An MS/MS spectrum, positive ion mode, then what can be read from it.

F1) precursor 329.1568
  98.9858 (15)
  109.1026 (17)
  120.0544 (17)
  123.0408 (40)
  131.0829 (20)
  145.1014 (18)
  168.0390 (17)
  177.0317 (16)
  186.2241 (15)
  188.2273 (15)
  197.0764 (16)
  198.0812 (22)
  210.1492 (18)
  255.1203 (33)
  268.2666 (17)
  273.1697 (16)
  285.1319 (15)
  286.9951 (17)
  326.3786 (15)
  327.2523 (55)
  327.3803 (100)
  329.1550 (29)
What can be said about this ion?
Low-mass fragments fit 168.0390 C6H6N3O3+, 145.1014 C11H13+. No confident formula. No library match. Retention 12.1 min.

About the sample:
Instrument: impact
Run type: medium control
Setting: static 24-well plate, 37 C
Medium: LB
Time: 72 h
Dataset: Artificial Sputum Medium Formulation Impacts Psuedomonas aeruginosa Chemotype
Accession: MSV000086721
